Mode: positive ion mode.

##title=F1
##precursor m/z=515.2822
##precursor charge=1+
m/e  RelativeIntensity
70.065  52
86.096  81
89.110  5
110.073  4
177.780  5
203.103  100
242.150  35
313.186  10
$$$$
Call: Low-mass fragments fit 86.096 C5H12N+, 70.065 C4H8N+. Commonly read as 86.096 (leucine or isoleucine immonium), 70.065 (proline immonium), though other structures fit. No confident formula. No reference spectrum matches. It comes off at 83 s.

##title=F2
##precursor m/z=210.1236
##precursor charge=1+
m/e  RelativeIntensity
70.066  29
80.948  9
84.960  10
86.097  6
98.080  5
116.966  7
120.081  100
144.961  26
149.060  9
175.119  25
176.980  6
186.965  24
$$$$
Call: Low-mass fragments fit 120.081 C8H10N+, 86.097 C5H12N+, 70.066 C4H8N+. Commonly read as 120.081 (phenylalanine immonium), 70.066 (proline immonium), though other structures fit. Formula candidates: C10H16N3O2+ (score 0.19, explains 42%). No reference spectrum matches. It comes off at 81 s.

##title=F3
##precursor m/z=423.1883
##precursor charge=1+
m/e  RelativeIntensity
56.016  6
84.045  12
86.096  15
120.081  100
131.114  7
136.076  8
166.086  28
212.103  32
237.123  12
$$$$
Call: Low-mass fragments fit 136.076 C8H10NO+, 120.081 C8H10N+, 86.096 C5H12N+, 84.045 C4H6NO+. Commonly read as 120.081 (phenylalanine immonium), though other structures fit. No confident formula. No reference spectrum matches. It comes off at 85 s.

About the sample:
Species: Mus musculus
Mass spectrometer: Q Exactive
Preparation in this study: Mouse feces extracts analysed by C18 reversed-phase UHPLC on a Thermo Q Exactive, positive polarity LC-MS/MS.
Medium: high-fat diet
Material: feces
Study: SEED - Fpr1
